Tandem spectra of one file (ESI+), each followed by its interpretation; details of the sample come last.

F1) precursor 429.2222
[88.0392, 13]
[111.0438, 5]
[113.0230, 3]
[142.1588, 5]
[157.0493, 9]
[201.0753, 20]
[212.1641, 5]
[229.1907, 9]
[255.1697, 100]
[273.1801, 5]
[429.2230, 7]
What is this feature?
Ion C20H33N2O8+, likely [M+H]+ of C20H32N2O8; structure open. Confidence 0.72. Retention 3.9 min.
Fragment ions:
88.0392 C3H6NO2+
111.0438 C6H7O2+
142.1588 C9H20N+
157.0493 C7H9O4+
201.0753 C9H13O5+
212.1641 C12H22NO2+
229.1907 C12H25N2O2+
255.1697 C13H23N2O3+
273.1801 C13H25N2O4+
429.2230 precursor

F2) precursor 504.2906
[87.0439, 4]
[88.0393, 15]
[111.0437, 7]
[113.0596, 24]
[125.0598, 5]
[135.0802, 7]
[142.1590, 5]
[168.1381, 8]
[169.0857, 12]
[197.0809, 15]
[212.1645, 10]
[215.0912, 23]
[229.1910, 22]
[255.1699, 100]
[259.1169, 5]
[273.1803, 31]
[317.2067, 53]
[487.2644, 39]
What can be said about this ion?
Ion C23H42N3O9+, likely [M+NH4]+ of C23H38N2O9; structure open. Confidence 0.79. Retention 3.9 min.
Fragment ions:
87.0439 C4H7O2+
88.0393 C3H6NO2+
111.0437 C6H7O2+
113.0596 C6H9O2+
125.0598 C7H9O2+
135.0802 C9H11O+
142.1590 C9H20N+
168.1381 C10H18NO+
169.0857 C9H13O3+
197.0809 C10H13O4+
212.1645 C12H22NO2+
215.0912 C10H15O5+
229.1910 C12H25N2O2+
255.1699 C13H23N2O3+
259.1169 C12H19O6+
273.1803 C13H25N2O4+
317.2067 C15H29N2O5+
487.2644 C23H39N2O9+ (loss of NH3)

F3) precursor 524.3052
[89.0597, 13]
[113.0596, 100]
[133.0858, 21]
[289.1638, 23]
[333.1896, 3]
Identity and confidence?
Tentative formulas, best first: C24H46NO11+ (96% of fragment height); C28H46NO6S+ (96% of fragment height). If right, neutral C24H42O11, [M+NH4]+. If C24H46NO11+: fragments: 289.1638 C14H25O6+, 133.0858 C6H13O3+, 113.0596 C6H9O2+, 89.0597 C4H9O2+. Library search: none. Retention 3.9 min.

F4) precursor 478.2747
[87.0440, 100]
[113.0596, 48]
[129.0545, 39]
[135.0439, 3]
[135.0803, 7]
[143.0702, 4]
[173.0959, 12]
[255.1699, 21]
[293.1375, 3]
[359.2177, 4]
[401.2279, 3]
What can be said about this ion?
Small ions: 129.0545 C6H9O3+, 113.0596 C6H9O2+, 87.0440 C4H7O2+. Tentative formulas, best first: C21H40N3O9+ (93% of fragment height). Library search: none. Retention 4.0 min.

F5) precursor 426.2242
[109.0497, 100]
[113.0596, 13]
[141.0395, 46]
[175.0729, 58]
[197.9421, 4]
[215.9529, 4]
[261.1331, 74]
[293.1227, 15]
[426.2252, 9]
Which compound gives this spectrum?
Small ions: 113.0596 C6H9O2+. Tentative formulas, best first: C23H33NNaO5+ (90% of fragment height). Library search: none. Retention 4.1 min.

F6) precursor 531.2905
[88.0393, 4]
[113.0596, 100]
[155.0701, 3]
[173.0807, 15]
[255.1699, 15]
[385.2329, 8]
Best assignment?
Tentative formulas, best first: C25H43N2O10+ (100% of fragment height); C26H47N2O5S2+ (100% of fragment height). If C25H43N2O10+: fragments: 385.2329 C19H33N2O6+, 255.1699 C13H23N2O3+, 173.0807 C8H13O4+, 113.0596 C6H9O2+, 88.0393 C3H6NO2+. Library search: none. Retention 4.1 min.

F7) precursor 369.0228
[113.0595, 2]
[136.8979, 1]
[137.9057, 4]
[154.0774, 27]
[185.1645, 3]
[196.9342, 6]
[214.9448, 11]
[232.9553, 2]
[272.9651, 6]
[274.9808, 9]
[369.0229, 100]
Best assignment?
Reads as inorganic or metal-containing ion. Confidence 0.80. Retention 4.1 min.

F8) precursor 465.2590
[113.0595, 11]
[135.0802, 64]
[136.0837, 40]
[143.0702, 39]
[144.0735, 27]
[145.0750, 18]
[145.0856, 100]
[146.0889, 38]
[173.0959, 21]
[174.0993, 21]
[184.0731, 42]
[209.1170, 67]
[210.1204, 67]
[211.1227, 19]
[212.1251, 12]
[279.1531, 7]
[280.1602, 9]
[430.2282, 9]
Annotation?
Small ions: 143.0702 C7H11O3+, 113.0595 C6H9O2+. No confident formula. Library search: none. Retention 4.1 min.

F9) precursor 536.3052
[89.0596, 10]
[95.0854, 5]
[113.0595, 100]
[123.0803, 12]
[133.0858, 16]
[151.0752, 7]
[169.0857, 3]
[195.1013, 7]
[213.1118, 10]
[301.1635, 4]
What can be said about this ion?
Ion C25H46NO11+, likely [M+NH4]+ of C25H42O11; structure open. Class: Carboxylic acids and derivatives. Confidence 0.77. Retention 4.1 min.
Fragment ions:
89.0596 C4H9O2+
95.0854 C7H11+
113.0595 C6H9O2+
123.0803 C8H11O+
133.0858 C6H13O3+
151.0752 C9H11O2+
195.1013 C11H15O3+
213.1118 C11H17O4+

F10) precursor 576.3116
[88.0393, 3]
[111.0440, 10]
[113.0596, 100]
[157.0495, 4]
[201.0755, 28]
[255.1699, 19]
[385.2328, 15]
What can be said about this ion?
Small ions: 113.0596 C6H9O2+, 111.0440 C6H7O2+. Tentative formulas, best first: C26H46N3O11+ (100% of fragment height). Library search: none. Retention 4.2 min.

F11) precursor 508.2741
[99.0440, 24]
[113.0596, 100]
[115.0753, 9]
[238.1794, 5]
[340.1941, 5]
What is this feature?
Small ions: 115.0753 C6H11O2+, 113.0596 C6H9O2+, 99.0440 C5H7O2+. No confident formula. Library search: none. Retention 4.2 min.

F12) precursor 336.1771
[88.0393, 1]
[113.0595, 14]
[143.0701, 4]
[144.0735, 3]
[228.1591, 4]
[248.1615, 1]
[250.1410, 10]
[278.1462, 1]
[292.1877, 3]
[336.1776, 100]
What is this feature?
Tentative composition C16H27NNaO5+. Confidence 0.57. Retention 4.2 min.
Fragment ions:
88.0393 C3H6NO2+
113.0595 C6H9O2+
143.0701 C7H11O3+
228.1591 C12H22NO3+
248.1615 C13H23NNaO2+ (loss of C3H4O3)
250.1410 C12H21NNaO3+ (loss of C4H6O2)
292.1877 C15H27NNaO3+ (loss of CO2)
336.1776 precursor

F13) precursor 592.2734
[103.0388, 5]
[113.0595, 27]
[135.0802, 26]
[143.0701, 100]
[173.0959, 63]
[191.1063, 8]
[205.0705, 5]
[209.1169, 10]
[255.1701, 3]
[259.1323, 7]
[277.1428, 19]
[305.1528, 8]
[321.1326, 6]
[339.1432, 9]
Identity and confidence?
Ion C30H42NO11+, likely [M+NH4]+ of C30H38O11; structure open. Class: Benzene and substituted derivatives. Confidence 0.80. Retention 4.2 min.
Fragment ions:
103.0388 C4H7O3+
113.0595 C6H9O2+
135.0802 C9H11O+
143.0701 C7H11O3+
173.0959 C12H13O+
191.1063 C12H15O2+
205.0705 C8H13O6+
209.1169 C12H17O3+
259.1323 C16H19O3+
277.1428 C16H21O4+
305.1528 C21H21O2+
321.1326 C17H21O6+
339.1432 C17H23O7+

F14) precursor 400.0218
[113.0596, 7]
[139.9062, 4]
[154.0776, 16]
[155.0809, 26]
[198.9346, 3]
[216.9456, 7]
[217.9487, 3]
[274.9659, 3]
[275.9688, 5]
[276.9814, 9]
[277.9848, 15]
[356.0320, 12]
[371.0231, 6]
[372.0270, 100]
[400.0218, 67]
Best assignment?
Losses from the precursor: CO to 372.0270, CO2 to 356.0320. Small ions: 113.0596 C6H9O2+. No confident formula. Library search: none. Retention 4.2 min.

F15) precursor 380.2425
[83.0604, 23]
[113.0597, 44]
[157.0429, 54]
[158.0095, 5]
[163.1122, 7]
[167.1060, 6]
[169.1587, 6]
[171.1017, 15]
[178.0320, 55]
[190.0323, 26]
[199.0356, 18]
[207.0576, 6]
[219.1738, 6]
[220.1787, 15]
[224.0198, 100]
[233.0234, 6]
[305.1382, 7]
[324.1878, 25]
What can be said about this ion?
Tentative composition C21H34NO5+. A better scan would help confirm this. Retention 4.2 min.

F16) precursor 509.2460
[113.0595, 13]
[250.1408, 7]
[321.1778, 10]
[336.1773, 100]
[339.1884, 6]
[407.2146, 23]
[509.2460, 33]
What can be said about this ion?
Ion C23H38N2NaO9+, likely [M+Na]+ of C23H38N2O9; structure open. Class: Carboxylic acids and derivatives. A better scan would help confirm this. Confidence 0.75. Retention 4.3 min.
Fragment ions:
113.0595 C6H9O2+
250.1408 C12H21NNaO3+
321.1778 C15H26N2NaO4+
336.1773 C16H27NNaO5+
339.1884 C15H28N2NaO5+
407.2146 C19H32N2NaO6+
509.2460 precursor

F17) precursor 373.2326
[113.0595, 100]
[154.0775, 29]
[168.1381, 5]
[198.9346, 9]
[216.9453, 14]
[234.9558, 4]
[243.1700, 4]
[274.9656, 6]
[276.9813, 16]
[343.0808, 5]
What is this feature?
Tentatively C=C(C)C(=O)OCCOC(=O)NCC(C)(C)CC(C)CCNC(=O)OC or a related isomer (C18H32N2O6, [M+H]+). Class: Carboxylic acids and derivatives. Confidence 0.50. Retention 4.3 min.
Structure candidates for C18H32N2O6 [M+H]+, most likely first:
C=C(C)C(=O)OCCOC(=O)NCCCCCCCCCNC(=O)OC (in silico) 11%
C=C(C)C(=O)OCCOC(=O)NCC(C)(C)CC(C)CCNC(=O)OC 3%
something else 86%
Fragment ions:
113.0595 C6H9O2+
154.0775 C12H10+•
168.1381 C10H18NO+

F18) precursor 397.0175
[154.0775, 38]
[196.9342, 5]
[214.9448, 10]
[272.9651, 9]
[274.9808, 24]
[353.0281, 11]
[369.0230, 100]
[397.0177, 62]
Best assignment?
Losses from the precursor: CO to 369.0230, CO2 to 353.0281. Tentative formulas, best first: C19H14BrN2O3+ (90% of fragment height). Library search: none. Retention 4.3 min.

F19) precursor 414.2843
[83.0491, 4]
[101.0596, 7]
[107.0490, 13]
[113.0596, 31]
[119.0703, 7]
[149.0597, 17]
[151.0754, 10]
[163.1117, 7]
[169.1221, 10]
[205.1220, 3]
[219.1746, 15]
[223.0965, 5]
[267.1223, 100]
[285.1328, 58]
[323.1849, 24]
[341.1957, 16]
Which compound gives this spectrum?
Ion formula C22H40NO6+; adduct and structure open. Confidence 0.99. Retention 4.3 min.
Fragment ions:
83.0491 C5H7O+
101.0596 C5H9O2+
107.0490 C7H7O+
113.0596 C6H9O2+
119.0703 C5H11O3+
149.0597 C9H9O2+
151.0754 C9H11O2+
163.1117 C11H15O+
169.1221 C10H17O2+
219.1746 C15H23O+
223.0965 C12H15O4+
285.1328 C14H21O6+
341.1957 C18H29O6+ (loss of C4H11N)

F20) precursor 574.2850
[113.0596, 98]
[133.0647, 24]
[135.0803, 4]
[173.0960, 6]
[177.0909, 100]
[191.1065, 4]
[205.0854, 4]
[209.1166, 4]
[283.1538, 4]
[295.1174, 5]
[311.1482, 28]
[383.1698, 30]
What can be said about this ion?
Ion C27H44NO12+, likely [M+NH4]+ of C27H40O12; structure open. Class: Carboxylic acids and derivatives. Confidence 0.86. Retention 4.3 min.
Fragment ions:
113.0596 C6H9O2+
133.0647 C9H9O+
135.0803 C9H11O+
173.0960 C12H13O+
177.0909 C11H13O2+
209.1166 C12H17O3+
283.1538 C15H23O5+
295.1174 C15H19O6+
311.1482 C16H23O6+
383.1698 C19H27O8+

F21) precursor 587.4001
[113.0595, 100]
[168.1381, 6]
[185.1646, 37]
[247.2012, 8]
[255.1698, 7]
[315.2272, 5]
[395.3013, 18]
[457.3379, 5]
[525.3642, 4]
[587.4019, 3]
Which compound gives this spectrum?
Ion C29H55N4O8+, likely [M+H]+ of C29H54N4O8; structure open. Class: Carboxylic acids and derivatives. Confidence 0.89. Retention 4.3 min.
Fragment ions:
113.0595 C6H9O2+
168.1381 C10H18NO+
185.1646 C10H21N2O+
247.2012 C12H27N2O3+
255.1698 C13H23N2O3+
315.2272 C16H31N2O4+
457.3379 C23H45N4O5+
587.4019 precursor

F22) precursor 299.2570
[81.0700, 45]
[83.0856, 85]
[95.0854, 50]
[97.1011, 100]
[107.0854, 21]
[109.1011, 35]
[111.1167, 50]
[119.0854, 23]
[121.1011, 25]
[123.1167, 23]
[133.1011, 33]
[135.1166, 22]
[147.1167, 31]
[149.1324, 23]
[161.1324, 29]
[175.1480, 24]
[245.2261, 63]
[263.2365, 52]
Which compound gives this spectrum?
Ion C18H35O3+, likely [M+H]+ of C18H34O3; structure open. Confidence 0.79. Retention 4.3 min.
Structure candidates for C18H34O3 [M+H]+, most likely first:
FA 18:1+1O, CCCCCCCCC1OC1CCCCCCCC(=O)O 31%
10-Oxooctadecanoic acid, CCCCCCCCC(=O)CCCCCCCCC(=O)O 5%
12-Oxooctadecanoic acid, CCCCCCC(=O)CCCCCCCCCCC(=O)O 4%
something else 60%
Fragment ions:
81.0700 C6H9+
83.0856 C6H11+
95.0854 C7H11+
97.1011 C7H13+
107.0854 C8H11+
109.1011 C8H13+
111.1167 C8H15+
119.0854 C9H11+
121.1011 C9H13+
123.1167 C9H15+
133.1011 C10H13+
135.1166 C10H15+
147.1167 C11H15+
149.1324 C11H17+
161.1324 C12H17+
245.2261 C18H29+ (loss of 3 H2O)
263.2365 C18H31O+ (loss of 2 H2O)

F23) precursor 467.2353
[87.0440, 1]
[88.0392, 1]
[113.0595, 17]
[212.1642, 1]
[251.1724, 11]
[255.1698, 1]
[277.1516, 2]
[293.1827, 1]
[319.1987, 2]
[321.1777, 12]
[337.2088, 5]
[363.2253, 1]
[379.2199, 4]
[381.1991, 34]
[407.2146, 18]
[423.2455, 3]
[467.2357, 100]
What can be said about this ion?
Ion C21H36N2NaO8+, likely [M+Na]+ of C21H36N2O8; structure open. Class: Carboxylic acids and derivatives. Confidence 0.84. Retention 4.3 min.
Fragment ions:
87.0440 C4H7O2+
113.0595 C6H9O2+
251.1724 C12H24N2NaO2+
277.1516 C13H22N2NaO3+
319.1987 C16H28N2NaO3+
321.1777 C15H26N2NaO4+
337.2088 C16H30N2NaO4+
379.2199 C18H32N2NaO5+ (loss of C3H4O3)
381.1991 C17H30N2NaO6+ (loss of C4H6O2)
407.2146 C19H32N2NaO6+ (loss of C2H4O2)
423.2455 C20H36N2NaO6+ (loss of CO2)
467.2357 precursor

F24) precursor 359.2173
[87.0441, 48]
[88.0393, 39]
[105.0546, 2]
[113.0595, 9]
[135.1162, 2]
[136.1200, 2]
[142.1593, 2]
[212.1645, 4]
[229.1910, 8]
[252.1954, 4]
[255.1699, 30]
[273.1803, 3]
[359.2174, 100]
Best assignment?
Ion C17H31N2O6+, likely [M+H]+ of C17H30N2O6; structure open. Confidence 0.90. Retention 4.4 min.
Fragment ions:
87.0441 C4H7O2+
88.0393 C3H6NO2+
105.0546 C4H9O3+
113.0595 C6H9O2+
142.1593 C9H20N+
212.1645 C12H22NO2+
229.1910 C12H25N2O2+
252.1954 C15H26NO2+
255.1699 C13H23N2O3+
273.1803 C13H25N2O4+ (loss of C4H6O2)
359.2174 precursor

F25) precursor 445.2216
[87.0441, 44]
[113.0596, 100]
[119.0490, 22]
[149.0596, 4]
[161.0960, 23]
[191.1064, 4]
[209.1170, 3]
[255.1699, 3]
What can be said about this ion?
Ion C25H33O7+, likely [M+H]+ of C25H32O7; structure open. Class: Benzene and substituted derivatives. Confidence 0.80. Retention 4.4 min.
Structure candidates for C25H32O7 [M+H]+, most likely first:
C=C(C)C(=O)OCC(O)COc1ccc(C(C)(C)c2ccc(OCC(O)CO)cc2)cc1 (in silico) 10%
something else 90%
Fragment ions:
87.0441 C4H7O2+
113.0596 C6H9O2+
119.0490 C8H7O+
161.0960 C11H13O+
191.1064 C12H15O2+

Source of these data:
Organism: Homo sapiens
MS platform: Q Exactive
Clinical group: no disease reported
Method: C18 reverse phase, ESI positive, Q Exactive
Extract: methanol-water (1:1)
Material: tooth powder
Dataset: phase2 1000 teeth
Tags: Teeth, Stains
